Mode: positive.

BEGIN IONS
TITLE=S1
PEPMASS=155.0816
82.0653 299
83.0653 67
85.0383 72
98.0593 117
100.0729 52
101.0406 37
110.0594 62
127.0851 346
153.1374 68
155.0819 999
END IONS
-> Ion formula C7H11N2O2+; adduct and structure open. This scan alone may not settle the call. Eluted at 56 s.

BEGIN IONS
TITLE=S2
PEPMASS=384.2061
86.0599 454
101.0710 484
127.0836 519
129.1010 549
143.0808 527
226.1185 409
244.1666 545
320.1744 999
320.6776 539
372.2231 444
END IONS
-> By mass alone: 143.0808 C6H11N2O2+, 101.0710 C4H9N2O+, 86.0599 C4H8NO+. Eluted at 57 s.

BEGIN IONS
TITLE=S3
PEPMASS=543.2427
86.0604 165 C4H8NO+
127.0864 166 C6H11N2O+
171.0778 388
173.0944 200 C10H11N3+•
187.1085 999 C8H15N2O3+
283.1765 171
311.1753 196 C19H23N2O2+
357.1762 994
358.1784 326
415.1801 177
END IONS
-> Best ion formula, uncertain: C22H35N6O10+. This scan alone may not settle the call. (p = 0.69). Eluted at 58 s.

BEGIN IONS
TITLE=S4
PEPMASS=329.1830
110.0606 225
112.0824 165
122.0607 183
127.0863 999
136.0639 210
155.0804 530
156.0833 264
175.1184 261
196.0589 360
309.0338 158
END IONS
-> Best ion formula, uncertain: C14H25N4O5+. This scan alone may not settle the call. Eluted at 59 s.

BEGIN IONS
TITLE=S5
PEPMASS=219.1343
84.0398 94
86.0962 999 C5H12N+
87.0560 92 C3H7N2O+
110.0702 220
114.0102 98
116.0706 133 C5H10NO2+
118.9220 176
126.9462 85
128.1073 177 C7H14NO+ loss of C2H5NO3
134.0594 85 C8H8NO+ loss of CH11NO3
END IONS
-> C9H19N2O4+; most likely C9H18N2O4 as [M+H]+. No structure assigned. Class: Carboxylic acids and derivatives. (p = 0.80). Eluted at 61 s.

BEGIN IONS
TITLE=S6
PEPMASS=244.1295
85.0394 132 C3H5N2O+
86.0972 327 C5H12N+
110.0219 254
113.0697 250
124.0362 212
141.1019 213 C7H13N2O+
155.1162 129
159.0749 281
198.1233 999 C9H16N3O2+ loss of CH2O2
244.1300 746 precursor
END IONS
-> Best ion formula, uncertain: C10H18N3O4+. (p = 0.53). Eluted at 66 s.
Structure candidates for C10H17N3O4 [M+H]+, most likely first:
  5-(4-carbamoylpiperazin-1-yl)-5-oxopentanoic acid, NC(=O)N1CCN(C(=O)CCCC(=O)O)CC1: 0.05
  CC(O)C1NC(=O)CNC(=O)C(C)(C)NC1=O (in silico): 0.04
  2-amino-3-(2,3-dioxo-4-propylpiperazin-1-yl)propanoic acid, CCCN1CCN(CC(N)C(=O)O)C(=O)C1=O: 0.03
  not listed: 0.88

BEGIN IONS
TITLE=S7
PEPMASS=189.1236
84.0431 165
84.0801 201 C5H10N+
86.0596 116 C4H8NO+
86.0963 999 C5H12N+
91.0580 128
100.9323 124
110.0686 173
132.0993 110
140.0614 114
158.9654 116
END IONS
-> C8H17N2O3+; most likely C8H16N2O3 as [M+H]+. No structure assigned. Class: Carboxylic acids and derivatives. (p = 0.85). Eluted at 67 s.

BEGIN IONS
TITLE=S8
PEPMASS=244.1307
84.0806 224 C5H10N+
104.0711 124 C4H10NO2+
113.0688 187
141.0650 139 C6H9N2O2+
141.1027 184 C7H13N2O+
143.1135 131
153.1006 203
198.1242 999 C9H16N3O2+ loss of CH2O2
226.1187 187 C10H16N3O3+ loss of H2O
244.1303 684 precursor
END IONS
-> Best ion formula, uncertain: C10H18N3O4+. This scan alone may not settle the call. (p = 0.73). Eluted at 69 s.

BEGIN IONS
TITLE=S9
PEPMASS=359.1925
84.0452 117 C4H6NO+
86.0589 608
86.0942 232
129.1068 100
135.0548 96 C7H7N2O+
143.1171 197 C7H15N2O+
147.0785 113 C8H9N3+•
169.1338 101 C9H17N2O+
189.0879 999 C7H13N2O4+
190.0938 106
END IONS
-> Best ion formula, uncertain: C15H27N4O6+. This scan alone may not settle the call. (p = 0.78). Eluted at 73 s.
Structure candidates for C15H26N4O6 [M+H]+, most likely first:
  CCC(C)C(NC(=O)CNC(=O)CNC(=O)C(C)NC(C)=O)C(=O)O (in silico): 0.08
  COC(=O)C(C)NC(=O)C(C)NC(=O)C(C)NC(=O)C(C)NC(C)=O: 0.03
  not listed: 0.89

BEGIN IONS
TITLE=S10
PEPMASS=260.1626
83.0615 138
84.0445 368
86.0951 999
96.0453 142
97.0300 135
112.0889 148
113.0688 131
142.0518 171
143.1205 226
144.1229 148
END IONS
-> By mass alone: 96.0453 C5H6NO+, 84.0445 C4H6NO+. Eluted at 74 s.

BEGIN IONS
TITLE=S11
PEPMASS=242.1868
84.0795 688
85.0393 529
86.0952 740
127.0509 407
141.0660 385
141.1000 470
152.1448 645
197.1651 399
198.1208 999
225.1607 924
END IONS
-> Best ion formula, uncertain: C12H24N3O2+. This scan alone may not settle the call. Eluted at 75 s.

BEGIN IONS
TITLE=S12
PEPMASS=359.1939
86.0590 655
86.0955 618 C5H12N+
98.0603 109 C5H8NO+
130.0483 140
132.1006 151
141.1002 100
143.1176 544 C7H15N2O+
169.1333 140 C9H17N2O+
183.1495 144 C10H19N2O+
189.0864 999 C7H13N2O4+
END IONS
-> Best ion formula, uncertain: C15H27N4O6+. This scan alone may not settle the call. (p = 0.77). Eluted at 75 s.
Structure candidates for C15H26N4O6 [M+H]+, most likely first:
  CCC(C)C(NC(=O)CNC(=O)CNC(=O)C(C)NC(C)=O)C(=O)O (in silico): 0.08
  COC(=O)C(C)NC(=O)C(C)NC(=O)C(C)NC(=O)C(C)NC(C)=O: 0.03
  not listed: 0.89

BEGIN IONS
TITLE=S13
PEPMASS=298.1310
87.0300 222
120.0807 423 C8H10N+
130.0646 263 C9H8N+
131.0570 424
132.0827 332
136.0607 999 C4H10NO4+
216.1007 328 C13H14NO2+ loss of CH6O4
234.1136 817 C13H16NO3+ loss of CH2O2 + H2O
250.1063 424 C13H16NO4+ loss of CH4O2
262.1068 302 C14H16NO4+ loss of 2 H2O
END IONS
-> C14H20NO6+; most likely C14H19NO6 as [M+H]+. No structure assigned. (p = 0.87). Eluted at 75 s.
Structure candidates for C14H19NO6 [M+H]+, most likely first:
  O=C(O)C(Cc1ccccc1)NCC(=O)C(O)C(O)CO: 0.21
  O=C(O)C(Cc1ccccc1)NCC1(O)OCC(O)C1O: 0.10
  O=CC(NC(Cc1ccccc1)C(=O)O)C(O)C(O)CO (in silico): 0.03
  not listed: 0.66

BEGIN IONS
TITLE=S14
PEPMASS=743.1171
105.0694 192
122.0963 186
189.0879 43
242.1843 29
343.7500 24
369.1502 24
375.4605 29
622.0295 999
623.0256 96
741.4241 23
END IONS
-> By mass alone: 122.0963 C8H12N+, 105.0694 C8H9+. Eluted at 85 s.

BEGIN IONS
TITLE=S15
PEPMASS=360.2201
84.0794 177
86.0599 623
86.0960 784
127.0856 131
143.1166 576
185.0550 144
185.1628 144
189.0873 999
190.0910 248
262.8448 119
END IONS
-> By mass alone: 86.0960 C5H12N+, 86.0599 C4H8NO+. Eluted at 92 s.

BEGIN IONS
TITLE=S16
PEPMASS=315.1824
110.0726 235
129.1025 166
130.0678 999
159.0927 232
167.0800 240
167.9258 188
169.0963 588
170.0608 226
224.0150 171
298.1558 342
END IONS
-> Best ion formula, uncertain: C17H23N4O2+. This scan alone may not settle the call. Eluted at 99 s.

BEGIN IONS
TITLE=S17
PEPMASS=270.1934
86.0948 107
110.0709 222 C5H8N3+
116.0708 225 C5H10NO2+
129.1010 160
166.1184 119
183.1494 400 C10H19N2O+ loss of C2H5N3O
184.1543 136
211.1438 999 C11H19N2O2+ loss of CH5N3
212.1510 124 C9H18N5O+ loss of C3H6O
270.1900 110 precursor
END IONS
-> Best ion formula, uncertain: C12H24N5O2+. (p = 0.64). Eluted at 99 s.
Structure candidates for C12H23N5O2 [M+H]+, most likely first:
  cyclo(L-Leu-Arg), CC(C)CC1NC(=O)C(CCCNC(=N)N)NC1=O: 0.39
  CCC(C)C1NC(=O)C(CCCNC(=N)N)NC1=O (in silico): 0.04
  not listed: 0.57

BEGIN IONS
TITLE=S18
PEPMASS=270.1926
84.0442 72 C4H6NO+
98.0603 268 C5H8NO+
109.0742 71
138.1267 174
166.1216 93
183.1483 439 C10H19N2O+ loss of C2H5N3O
211.1439 999 C11H19N2O2+ loss of CH5N3
228.1710 86 C11H22N3O2+ loss of CH2N2
253.1725 83
270.1951 179 precursor
END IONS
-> [M+H]+ of C12H23N5O2; a weak lead is cyclo(L-Leu-Arg), CC(C)CC1NC(=O)C(CCCNC(=N)N)NC1=O or something close to it. Class: Carboxylic acids and derivatives. (p = 0.51). Eluted at 100 s.
Structure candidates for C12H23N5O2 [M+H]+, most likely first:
  cyclo(L-Leu-Arg), CC(C)CC1NC(=O)C(CCCNC(=N)N)NC1=O: 0.44
  CCC(C)C1NC(=O)C(CCCNC(=N)N)NC1=O (in silico): 0.07
  not listed: 0.49

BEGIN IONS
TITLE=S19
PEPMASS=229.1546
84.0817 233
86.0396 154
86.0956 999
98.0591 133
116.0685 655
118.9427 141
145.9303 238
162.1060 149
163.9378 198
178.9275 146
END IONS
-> C11H21N2O3+; most likely C11H20N2O3 as [M+H]+. No structure assigned. Some main peaks are unassigned, so the spectrum may be mixed. Eluted at 113 s.

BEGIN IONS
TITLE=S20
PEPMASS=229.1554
84.0802 120 C5H10N+
86.0956 999 C5H12N+
100.0516 139
110.0700 193
113.1053 292
116.0703 545 C5H10NO2+
118.9433 180
128.0162 122
128.9518 120
141.1015 224 C7H13N2O+ loss of C4H8O2
END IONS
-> Best ion formula, uncertain: C11H21N2O3+. Class: Carboxylic acids and derivatives. (p = 0.83). Eluted at 115 s.

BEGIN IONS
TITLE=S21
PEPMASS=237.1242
105.0671 86
120.0801 999 C8H10N+
135.0426 87
158.0815 130 C7H12NO3+ loss of C5H5N
166.0940 103
172.9626 80
183.9135 139
184.9327 98
187.9248 89
197.0985 78
END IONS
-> C12H17N2O3+; most likely C12H16N2O3 as [M+H]+. No structure assigned. Class: Carboxylic acids and derivatives. (p = 0.81). Eluted at 116 s.

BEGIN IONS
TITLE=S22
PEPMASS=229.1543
79.0547 118 C6H7+
86.0955 999 C5H12N+
93.9960 120
116.0701 311 C5H10NO2+
117.0728 167
136.0847 118
141.1063 134
151.0278 113
206.9899 138
211.1107 154
END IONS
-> C11H21N2O3+; most likely C11H20N2O3 as [M+H]+. No structure assigned. Class: Carboxylic acids and derivatives. This scan alone may not settle the call. (p = 0.79). Eluted at 117 s.

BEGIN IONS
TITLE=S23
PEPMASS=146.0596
89.0400 110
90.0482 134
91.0533 803 C7H7+ loss of C2HNO
115.0559 276
116.0545 122
117.0563 498 C8H7N+•
118.0648 999 C8H8N+ loss of CO
119.0678 121
143.0714 217
144.0802 542
END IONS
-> Ion formula C9H8NO+; adduct and structure open. Class: Indoles and derivatives. This scan alone may not settle the call. (p = 0.94). Eluted at 120 s.

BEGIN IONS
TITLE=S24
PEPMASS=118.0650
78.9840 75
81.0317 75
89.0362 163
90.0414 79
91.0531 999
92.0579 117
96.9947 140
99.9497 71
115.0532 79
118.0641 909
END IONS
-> Ion formula C8H8N+; adduct and structure open. This scan alone may not settle the call. Eluted at 121 s.

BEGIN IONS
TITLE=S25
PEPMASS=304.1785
98.0589 214
120.0824 162
175.0887 65
200.1062 130 C13H14NO+
217.1344 480 C13H17N2O+ loss of C2H5N3O
218.1372 80
244.1449 82 C14H18N3O+ loss of CH4N2O
245.1295 999 C14H17N2O2+ loss of CH5N3
246.1324 147
304.1771 290 precursor
END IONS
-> Likely N=C(N)NCCCC1NC(=O)C(Cc2ccccc2)NC1=O or a close isomer (C15H21N5O2, [M+H]+). Class: Carboxylic acids and derivatives. (p = 0.72). Eluted at 122 s.
Structure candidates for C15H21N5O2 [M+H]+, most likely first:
  N=C(N)NCCCC1NC(=O)C(Cc2ccccc2)NC1=O: 0.72
  not listed: 0.28

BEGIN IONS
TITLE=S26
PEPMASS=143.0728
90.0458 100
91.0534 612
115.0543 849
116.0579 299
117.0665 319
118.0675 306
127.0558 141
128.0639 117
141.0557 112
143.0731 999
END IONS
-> By mass alone: 115.0543 C9H7+. Eluted at 123 s.

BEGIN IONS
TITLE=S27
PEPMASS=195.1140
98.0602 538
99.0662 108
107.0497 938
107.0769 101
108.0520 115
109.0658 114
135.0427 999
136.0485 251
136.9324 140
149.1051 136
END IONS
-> Ion formula C10H15N2O2+; adduct and structure open. This scan alone may not settle the call. Eluted at 129 s.

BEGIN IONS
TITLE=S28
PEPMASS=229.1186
84.0438 999 C4H6NO+
86.0963 303 C5H12N+
97.9681 44
110.0703 61
113.0346 85 C4H5N2O2+
113.9626 66
116.0709 247 C5H10NO2+
118.0865 64 C5H12NO2+
128.9509 47
181.0451 42
END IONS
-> C10H17N2O4+; most likely C10H16N2O4 as [M+H]+. No structure assigned. Class: Carboxylic acids and derivatives. (p = 0.79). Eluted at 131 s.

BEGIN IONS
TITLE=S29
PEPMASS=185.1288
86.0964 999 C5H12N+ loss of C4H5NO2
97.9671 161
99.9451 73
113.0362 102
113.9639 148
114.0905 66 C6H12NO+ loss of C3H5NO
128.0556 156
163.0391 84
170.0096 65
183.0915 100
END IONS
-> C9H17N2O2+; most likely C9H16N2O2 as [M+H]+. No structure assigned. Class: Carboxylic acids and derivatives. (p = 0.72). Eluted at 148 s.

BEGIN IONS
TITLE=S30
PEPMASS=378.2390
86.0955 972 C5H12N+
98.0601 216 C5H8NO+
120.0802 999 C8H10N+
121.0832 179
159.0905 179
170.0647 177
178.0561 152
185.1668 337
263.1376 384 C14H19N2O3+
265.1504 256
END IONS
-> C20H32N3O4+; most likely C20H31N3O4 as [M+H]+. No structure assigned. (p = 0.79). Eluted at 162 s.
Structure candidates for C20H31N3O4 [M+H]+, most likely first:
  Leu-Val-Phe, CC(C)CC(N)C(=O)NC(C(=O)NC(Cc1ccccc1)C(=O)O)C(C)C: 0.22
  Ile-Val-Phe, CCC(C)C(N)C(=O)NC(C(=O)NC(Cc1ccccc1)C(=O)O)C(C)C: 0.05
  Leu-Phe-Val, CC(C)CC(N)C(=O)NC(Cc1ccccc1)C(=O)NC(C(=O)O)C(C)C: 0.04
  not listed: 0.69

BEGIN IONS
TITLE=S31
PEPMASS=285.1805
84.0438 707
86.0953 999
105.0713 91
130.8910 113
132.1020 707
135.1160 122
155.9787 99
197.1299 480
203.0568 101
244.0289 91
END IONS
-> Best ion formula, uncertain: C14H25N2O4+. Eluted at 212 s.

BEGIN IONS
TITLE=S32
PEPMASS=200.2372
75.0273 83
91.0531 245
116.1438 758 C7H18N+ loss of C6H12
120.9384 71
127.0847 75
128.1430 95 C8H18N+ loss of C5H12
133.0013 83
133.9673 78
160.0024 76
200.2383 999 precursor
END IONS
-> Best ion formula, uncertain: C13H30N+. (p = 0.90). Eluted at 230 s.

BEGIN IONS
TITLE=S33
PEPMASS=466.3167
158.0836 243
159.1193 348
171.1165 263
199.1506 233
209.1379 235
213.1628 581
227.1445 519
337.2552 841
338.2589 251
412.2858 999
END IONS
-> Ion formula C26H44NO6+; adduct and structure open. This scan alone may not settle the call. Eluted at 252 s.

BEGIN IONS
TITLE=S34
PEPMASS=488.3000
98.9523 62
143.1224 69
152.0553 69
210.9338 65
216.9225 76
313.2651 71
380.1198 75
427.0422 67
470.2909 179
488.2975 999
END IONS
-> Ion formula C26H43NNaO6+; adduct and structure open. This ion alone may not settle the call. Eluted at 252 s.

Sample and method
Sample origin: Gardnerella vaginalis
MS platform: maXis
Material: bacterial culture
Method: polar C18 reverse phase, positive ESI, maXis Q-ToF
Medium: fecal culture medium with bile salts
Extract: methanol
Time: 72 h anaerobic incubation
Strain: Gardnerella vaginalis JCP8017B
Title: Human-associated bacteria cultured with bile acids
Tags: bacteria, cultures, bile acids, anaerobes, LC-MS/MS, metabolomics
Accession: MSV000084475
